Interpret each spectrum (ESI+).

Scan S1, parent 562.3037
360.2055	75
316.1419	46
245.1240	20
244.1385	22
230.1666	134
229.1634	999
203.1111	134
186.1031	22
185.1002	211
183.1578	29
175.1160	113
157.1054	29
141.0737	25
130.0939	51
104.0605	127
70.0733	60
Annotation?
Tentative formulas, best first: C27H48NO9S+ (86% of fragment height); C25H49NNaO9S+ (86% of fragment height). Retention time: 3.2 min.

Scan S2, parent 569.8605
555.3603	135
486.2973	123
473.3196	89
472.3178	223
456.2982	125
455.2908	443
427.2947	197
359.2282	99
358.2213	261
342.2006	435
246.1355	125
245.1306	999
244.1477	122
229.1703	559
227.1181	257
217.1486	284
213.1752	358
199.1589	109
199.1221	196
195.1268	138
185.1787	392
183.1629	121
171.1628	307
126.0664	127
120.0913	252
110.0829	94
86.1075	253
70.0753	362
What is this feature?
Not annotated. Retention time: 3.9 min.

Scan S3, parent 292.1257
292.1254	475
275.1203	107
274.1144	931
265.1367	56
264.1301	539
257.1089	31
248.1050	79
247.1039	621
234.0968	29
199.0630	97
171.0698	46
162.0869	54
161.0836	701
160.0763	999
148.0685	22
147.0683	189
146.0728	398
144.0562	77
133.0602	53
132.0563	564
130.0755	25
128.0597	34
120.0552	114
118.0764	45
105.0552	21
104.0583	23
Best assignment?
Tentative formulas, best first: C15H16F2N3O+ (86% of fragment height). Precursor loses H2O to 274.1144, CO to 264.1301, CH3NO to 247.1039. Retention time: 3.9 min.

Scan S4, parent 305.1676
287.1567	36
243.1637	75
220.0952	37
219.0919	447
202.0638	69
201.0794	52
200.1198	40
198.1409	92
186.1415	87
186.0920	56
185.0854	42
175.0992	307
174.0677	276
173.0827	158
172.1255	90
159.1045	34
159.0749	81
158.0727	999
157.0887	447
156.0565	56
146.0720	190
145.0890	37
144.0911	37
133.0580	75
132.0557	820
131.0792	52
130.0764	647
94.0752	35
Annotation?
Tentative formulas, best first: C20H21N2O+ (83% of fragment height). Retention time: 4.0 min.

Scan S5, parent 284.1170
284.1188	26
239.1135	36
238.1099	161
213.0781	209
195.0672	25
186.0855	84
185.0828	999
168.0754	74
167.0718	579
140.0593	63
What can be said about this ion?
Tentative formulas, best first: C13H19ClN3O2+ (87% of fragment height). Precursor loses CH2O2 to 238.1099. Retention time: 4.5 min.

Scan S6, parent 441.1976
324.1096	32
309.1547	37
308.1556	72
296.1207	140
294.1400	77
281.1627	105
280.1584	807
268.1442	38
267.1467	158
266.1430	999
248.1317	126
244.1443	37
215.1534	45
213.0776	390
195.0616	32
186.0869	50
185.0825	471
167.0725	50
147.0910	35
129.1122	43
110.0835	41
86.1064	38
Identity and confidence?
Tentative formulas, best first: C23H29N4O3S+ (97% of fragment height). Retention time: 4.6 min.

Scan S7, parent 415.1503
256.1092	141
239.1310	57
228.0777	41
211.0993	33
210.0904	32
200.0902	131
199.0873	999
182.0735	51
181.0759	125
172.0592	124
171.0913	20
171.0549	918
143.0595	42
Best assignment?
Tentative formulas, best first: C21H23N2O7+ (98% of fragment height). Retention time: 4.7 min.

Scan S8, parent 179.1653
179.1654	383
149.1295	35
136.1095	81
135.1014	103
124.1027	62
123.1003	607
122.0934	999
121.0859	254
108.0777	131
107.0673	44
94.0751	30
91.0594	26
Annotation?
Not annotated. Retention time: 4.9 min.

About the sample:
Species: Staphylococcus aureus
Mass spectrometer: maXis
Preparation in this study: Untargeted reversed-phase C18 HRLC-MS/MS on a maXis instrument.
Sample: method: RP-C18 untargeted LC-MS/MS, maXis; medium: RPMI
Project: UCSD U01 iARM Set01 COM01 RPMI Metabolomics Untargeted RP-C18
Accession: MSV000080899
